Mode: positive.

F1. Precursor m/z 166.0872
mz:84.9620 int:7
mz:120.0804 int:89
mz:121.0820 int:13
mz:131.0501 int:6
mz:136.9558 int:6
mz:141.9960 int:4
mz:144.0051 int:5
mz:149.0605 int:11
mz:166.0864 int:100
Ion formula probably C9H12NO2+. This scan alone may not settle the call. Eluted at 1.0 min.
Assigned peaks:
- 166.0864 C9H12NO2+ precursor
- 149.0605 C9H9O2+ loss of NH3
- 131.0501 C9H7O+ loss of H2O + NH3
- 120.0804 C8H10N+ loss of CH2O2
Possible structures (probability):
- Cinnamic acid, O=C(O)C=Cc1ccccc1 as [M+NH4]+ (24%)
- Phenylalanine, NC(Cc1ccccc1)C(=O)O as [M+H]+ (9%)
- something else (67%)

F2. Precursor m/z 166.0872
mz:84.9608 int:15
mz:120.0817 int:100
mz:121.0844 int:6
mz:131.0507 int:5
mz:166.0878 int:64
Likely Phenylalanine, NC(Cc1ccccc1)C(=O)O (C9H11NO2, [M+H]+). Eluted at 1.1 min.
Assigned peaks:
- 166.0878 C9H12NO2+ precursor
- 131.0507 C9H7O+ loss of H2O + NH3
- 120.0817 C8H10N+ phenylalanine immonium
Possible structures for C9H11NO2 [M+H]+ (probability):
- Phenylalanine, NC(Cc1ccccc1)C(=O)O (82%)
- something else (18%)

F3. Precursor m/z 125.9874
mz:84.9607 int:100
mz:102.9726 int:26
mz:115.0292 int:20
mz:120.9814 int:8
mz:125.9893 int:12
Reads as inorganic or metal-containing ion. Eluted at 1.6 min.

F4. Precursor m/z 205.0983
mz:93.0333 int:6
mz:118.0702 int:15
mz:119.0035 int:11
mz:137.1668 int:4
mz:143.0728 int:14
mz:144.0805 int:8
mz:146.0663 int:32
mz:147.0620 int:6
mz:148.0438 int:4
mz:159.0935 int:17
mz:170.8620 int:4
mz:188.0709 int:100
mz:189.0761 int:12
Likely Tryptophan, NC(Cc1c[nH]c2ccccc12)C(=O)O (C11H12N2O2, [M+H]+). Likely class: Indoles and derivatives. This scan alone may not settle the call. Eluted at 2.5 min.
Assigned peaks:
- 188.0709 C11H10NO2+ loss of NH3
- 159.0935 C10H11N2+ tryptophan immonium
- 144.0805 C10H10N+ loss of CH3NO2
- 93.0333 C6H5O+
Possible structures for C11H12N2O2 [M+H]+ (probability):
- Tryptophan, NC(Cc1c[nH]c2ccccc12)C(=O)O (79%)
- something else (21%)

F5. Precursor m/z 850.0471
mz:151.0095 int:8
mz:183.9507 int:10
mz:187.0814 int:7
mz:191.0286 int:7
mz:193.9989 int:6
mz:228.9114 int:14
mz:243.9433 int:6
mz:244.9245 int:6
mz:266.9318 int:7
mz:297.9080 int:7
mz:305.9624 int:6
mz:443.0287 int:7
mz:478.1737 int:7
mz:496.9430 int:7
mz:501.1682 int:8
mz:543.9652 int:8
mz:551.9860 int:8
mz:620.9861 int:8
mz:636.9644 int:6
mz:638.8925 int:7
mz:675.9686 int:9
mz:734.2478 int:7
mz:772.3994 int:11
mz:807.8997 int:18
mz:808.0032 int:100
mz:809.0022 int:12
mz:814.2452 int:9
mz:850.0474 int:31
Neutral losses: C3H6 to 808.0032. No formula scored well. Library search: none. Eluted at 2.8 min.

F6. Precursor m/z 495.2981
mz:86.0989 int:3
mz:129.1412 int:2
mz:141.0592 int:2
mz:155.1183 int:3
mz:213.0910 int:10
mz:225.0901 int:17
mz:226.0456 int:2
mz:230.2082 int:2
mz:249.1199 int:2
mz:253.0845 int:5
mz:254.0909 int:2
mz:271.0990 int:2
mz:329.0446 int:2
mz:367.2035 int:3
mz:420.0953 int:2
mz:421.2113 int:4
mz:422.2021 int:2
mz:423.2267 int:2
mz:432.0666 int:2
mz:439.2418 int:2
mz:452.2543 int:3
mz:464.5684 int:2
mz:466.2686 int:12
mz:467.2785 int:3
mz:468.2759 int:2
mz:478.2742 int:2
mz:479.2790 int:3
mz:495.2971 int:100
Ion C28H39N4O4+, likely [M+H]+ of C28H38N4O4; structure open. This scan alone may not settle the call. Eluted at 3.7 min.
Assigned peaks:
- 495.2971 C28H39N4O4+ precursor
- 478.2742 C28H36N3O4+ loss of NH3
- 466.2686 C27H36N3O4+ loss of CH3N
- 452.2543 C26H34N3O4+ loss of C2H5N
- 423.2267 C25H31N2O4+ loss of C3H8N2
- 421.2113 C25H29N2O4+ loss of C3H10N2
- 367.2035 C22H27N2O3+
- 213.0910 C14H13O2+
- 155.1183 C8H15N2O+

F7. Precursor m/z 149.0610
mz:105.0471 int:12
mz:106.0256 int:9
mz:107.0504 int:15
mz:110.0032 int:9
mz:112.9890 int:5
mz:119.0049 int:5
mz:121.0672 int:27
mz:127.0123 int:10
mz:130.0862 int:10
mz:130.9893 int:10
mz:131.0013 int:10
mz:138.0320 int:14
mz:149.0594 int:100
Neutral losses: CO to 121.0672, C2H2O to 107.0504. No formula scored well. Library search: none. Eluted at 3.8 min.

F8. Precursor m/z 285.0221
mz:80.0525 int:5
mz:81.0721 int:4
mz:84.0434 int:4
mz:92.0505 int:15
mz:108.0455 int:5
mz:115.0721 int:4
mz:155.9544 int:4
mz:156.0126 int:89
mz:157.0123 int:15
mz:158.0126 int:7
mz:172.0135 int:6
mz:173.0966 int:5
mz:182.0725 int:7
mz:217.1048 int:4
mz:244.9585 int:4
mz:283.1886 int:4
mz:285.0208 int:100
Tentatively Sulfaclozine, Nc1ccc(S(=O)(=O)Nc2cncc(Cl)n2)cc1 (C10H9ClN4O2S, [M+H]+). Likely class: Benzene and substituted derivatives. Eluted at 3.9 min.
Assigned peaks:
- 285.0208 C10H10ClN4O2S+ precursor
- 158.0126 C5H5ClN3O+
- 156.0126 C6H6NO2S+
- 108.0455 C6H6NO+
- 92.0505 C6H6N+
Possible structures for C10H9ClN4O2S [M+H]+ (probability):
- Sulfaclozine, Nc1ccc(S(=O)(=O)Nc2cncc(Cl)n2)cc1 (58%)
- Sulfachloropyridazine, Nc1ccc(S(=O)(=O)Nc2ccc(Cl)nn2)cc1 (32%)
- sulfachlorpyrazine, Nc1ccc(S(=O)(=O)Nc2cnc(Cl)cn2)cc1 (4%)
- something else (6%)

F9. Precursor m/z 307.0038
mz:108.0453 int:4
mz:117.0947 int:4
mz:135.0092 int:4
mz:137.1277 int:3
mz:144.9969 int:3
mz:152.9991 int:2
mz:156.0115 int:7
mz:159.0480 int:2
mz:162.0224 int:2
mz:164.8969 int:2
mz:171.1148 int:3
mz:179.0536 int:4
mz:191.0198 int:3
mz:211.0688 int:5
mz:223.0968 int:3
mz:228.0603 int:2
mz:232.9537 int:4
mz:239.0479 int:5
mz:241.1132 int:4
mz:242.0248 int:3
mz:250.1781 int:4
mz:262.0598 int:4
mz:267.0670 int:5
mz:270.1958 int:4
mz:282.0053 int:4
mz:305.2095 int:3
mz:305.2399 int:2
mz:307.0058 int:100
The ion is C10H9ClN4NaO2S+. This ion alone may not settle the call. Eluted at 3.9 min.

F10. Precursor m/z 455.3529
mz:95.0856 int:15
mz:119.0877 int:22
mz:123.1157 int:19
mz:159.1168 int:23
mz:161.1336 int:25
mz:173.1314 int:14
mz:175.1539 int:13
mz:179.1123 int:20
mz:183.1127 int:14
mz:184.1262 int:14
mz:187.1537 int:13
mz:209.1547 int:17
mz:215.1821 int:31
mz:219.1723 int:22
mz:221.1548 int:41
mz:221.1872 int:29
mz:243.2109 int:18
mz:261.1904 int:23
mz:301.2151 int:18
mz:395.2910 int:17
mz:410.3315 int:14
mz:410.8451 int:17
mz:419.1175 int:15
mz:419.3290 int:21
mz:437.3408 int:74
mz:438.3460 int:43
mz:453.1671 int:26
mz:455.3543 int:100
The ion is C30H47O3+. Eluted at 7.4 min.

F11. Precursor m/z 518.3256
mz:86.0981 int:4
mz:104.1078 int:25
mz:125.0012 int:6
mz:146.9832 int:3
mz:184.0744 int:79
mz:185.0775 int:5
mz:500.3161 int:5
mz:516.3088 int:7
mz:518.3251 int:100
Ion C26H49NO7P+, likely [M+H]+ of C26H48NO7P; structure open. Likely class: Glycerophospholipids. Eluted at 7.6 min.
Assigned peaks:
- 518.3251 C26H49NO7P+ precursor
- 500.3161 C26H47NO6P+ loss of H2O
- 184.0744 C5H15NO4P+
- 125.0012 C2H6O4P+
- 104.1078 C5H14NO+
- 86.0981 C5H12N+

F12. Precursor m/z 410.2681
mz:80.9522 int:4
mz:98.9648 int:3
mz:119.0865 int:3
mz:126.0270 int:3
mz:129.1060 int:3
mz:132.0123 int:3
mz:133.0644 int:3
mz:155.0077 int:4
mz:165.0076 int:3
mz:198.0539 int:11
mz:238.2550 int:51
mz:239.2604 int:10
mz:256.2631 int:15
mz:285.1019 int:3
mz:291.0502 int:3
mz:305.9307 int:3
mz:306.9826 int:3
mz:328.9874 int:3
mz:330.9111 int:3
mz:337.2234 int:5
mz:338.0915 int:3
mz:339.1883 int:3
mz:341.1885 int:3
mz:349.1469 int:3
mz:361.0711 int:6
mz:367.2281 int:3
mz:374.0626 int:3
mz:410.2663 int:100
Likely the lipid LPE O-14:1 (C19H40NO6P, [M+H]+). Eluted at 7.6 min.
Assigned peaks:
- 410.2663 C19H41NO6P+ precursor
- 367.2281 C17H36O6P+ loss of C2H5N
- 256.2631 C16H34NO+
- 238.2550 C16H32N+
- 198.0539 C5H13NO5P+
- 133.0644 C9H9O+
- 119.0865 C9H11+

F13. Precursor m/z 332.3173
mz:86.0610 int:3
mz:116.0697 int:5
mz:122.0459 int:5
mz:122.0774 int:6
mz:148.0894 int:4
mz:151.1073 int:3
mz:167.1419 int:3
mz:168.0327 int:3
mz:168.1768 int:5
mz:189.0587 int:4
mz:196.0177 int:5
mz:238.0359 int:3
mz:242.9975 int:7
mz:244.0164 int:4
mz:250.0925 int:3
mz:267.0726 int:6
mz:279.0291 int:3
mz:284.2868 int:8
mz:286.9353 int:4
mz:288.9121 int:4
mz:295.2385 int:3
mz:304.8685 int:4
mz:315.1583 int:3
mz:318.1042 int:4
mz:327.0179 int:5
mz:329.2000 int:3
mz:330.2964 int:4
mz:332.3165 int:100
Ion formula probably C19H42NO3+. This scan alone may not settle the call. Eluted at 7.7 min.

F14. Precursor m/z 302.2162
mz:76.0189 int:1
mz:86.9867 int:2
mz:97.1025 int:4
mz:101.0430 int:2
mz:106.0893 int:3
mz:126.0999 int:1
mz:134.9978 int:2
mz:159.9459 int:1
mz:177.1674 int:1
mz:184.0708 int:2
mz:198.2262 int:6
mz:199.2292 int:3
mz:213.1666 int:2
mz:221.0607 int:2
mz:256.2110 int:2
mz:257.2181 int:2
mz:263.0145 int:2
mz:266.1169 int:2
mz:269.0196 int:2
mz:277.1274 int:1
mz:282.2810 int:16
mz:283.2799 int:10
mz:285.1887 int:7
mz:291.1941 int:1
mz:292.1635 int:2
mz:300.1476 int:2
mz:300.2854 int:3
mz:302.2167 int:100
Ion formula probably C16H32NO2S+. This scan alone may not settle the call. Eluted at 7.7 min.

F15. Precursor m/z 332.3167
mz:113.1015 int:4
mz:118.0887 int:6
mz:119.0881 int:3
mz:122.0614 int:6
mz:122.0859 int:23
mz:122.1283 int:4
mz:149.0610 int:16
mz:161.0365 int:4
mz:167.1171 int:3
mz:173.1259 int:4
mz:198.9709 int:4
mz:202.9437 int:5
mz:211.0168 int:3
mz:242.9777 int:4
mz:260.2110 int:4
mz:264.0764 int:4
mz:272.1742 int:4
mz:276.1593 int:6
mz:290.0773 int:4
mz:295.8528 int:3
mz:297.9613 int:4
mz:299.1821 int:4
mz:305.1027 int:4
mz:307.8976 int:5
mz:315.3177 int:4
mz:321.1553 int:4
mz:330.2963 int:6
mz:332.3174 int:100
The ion is C19H42NO3+. This scan alone may not settle the call. Eluted at 7.7 min.

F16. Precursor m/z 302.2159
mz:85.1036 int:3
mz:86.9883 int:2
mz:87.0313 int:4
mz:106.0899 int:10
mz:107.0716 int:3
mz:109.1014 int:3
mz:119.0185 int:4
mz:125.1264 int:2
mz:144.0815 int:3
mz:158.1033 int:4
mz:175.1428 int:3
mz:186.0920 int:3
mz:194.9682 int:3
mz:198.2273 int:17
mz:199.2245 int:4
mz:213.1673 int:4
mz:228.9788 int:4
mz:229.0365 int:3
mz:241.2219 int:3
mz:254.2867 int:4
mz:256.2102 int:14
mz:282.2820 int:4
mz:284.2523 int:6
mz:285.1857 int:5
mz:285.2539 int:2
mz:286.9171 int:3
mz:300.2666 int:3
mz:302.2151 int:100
Ion formula probably C16H32NO2S+. This scan alone may not settle the call. Eluted at 7.8 min.

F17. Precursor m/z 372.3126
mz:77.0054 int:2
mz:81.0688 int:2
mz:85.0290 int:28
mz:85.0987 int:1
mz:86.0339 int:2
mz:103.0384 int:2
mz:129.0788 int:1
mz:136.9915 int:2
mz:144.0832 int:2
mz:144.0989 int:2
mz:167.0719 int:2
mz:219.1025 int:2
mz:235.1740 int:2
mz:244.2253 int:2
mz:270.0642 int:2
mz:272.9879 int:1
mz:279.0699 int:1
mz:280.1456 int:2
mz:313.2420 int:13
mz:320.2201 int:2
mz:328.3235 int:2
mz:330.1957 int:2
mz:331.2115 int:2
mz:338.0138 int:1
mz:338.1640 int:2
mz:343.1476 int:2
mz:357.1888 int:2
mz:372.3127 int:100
Ion formula probably C21H42NO4+. Likely class: Fatty Acyls. Eluted at 7.8 min.
Assigned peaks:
- 372.3127 C21H42NO4+ precursor
- 328.3235 C20H42NO2+ loss of CO2
- 167.0719 C9H11O3+
- 103.0384 C4H7O3+
- 85.0290 C4H5O2+

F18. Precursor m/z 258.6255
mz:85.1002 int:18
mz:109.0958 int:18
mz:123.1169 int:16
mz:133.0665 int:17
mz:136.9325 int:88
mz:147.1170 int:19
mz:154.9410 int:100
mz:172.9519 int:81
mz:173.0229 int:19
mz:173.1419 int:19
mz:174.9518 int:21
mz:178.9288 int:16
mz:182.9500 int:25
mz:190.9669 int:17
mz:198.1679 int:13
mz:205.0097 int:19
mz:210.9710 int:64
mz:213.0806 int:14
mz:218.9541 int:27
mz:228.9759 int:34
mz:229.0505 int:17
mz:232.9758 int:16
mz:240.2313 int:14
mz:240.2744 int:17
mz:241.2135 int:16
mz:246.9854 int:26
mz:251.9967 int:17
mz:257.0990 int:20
Reads as inorganic or metal-containing ion. This scan alone may not settle the call. Eluted at 7.9 min.

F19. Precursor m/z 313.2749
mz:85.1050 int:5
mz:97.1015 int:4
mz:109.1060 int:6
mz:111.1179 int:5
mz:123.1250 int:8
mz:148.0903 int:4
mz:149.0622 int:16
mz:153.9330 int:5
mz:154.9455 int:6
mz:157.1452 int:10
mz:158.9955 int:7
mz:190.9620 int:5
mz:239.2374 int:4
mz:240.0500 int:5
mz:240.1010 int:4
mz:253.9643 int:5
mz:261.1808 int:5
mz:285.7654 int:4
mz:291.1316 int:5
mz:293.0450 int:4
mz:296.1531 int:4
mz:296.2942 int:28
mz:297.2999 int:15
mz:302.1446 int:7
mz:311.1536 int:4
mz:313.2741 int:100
Ion formula probably C19H37O3+. This scan alone may not settle the call. Eluted at 8.0 min.

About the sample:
Sample origin: Mus musculus
Instrument: Bruker impact HD (Q-TOF)
Sample: time: embryonic day 17.5; material: colon
Project: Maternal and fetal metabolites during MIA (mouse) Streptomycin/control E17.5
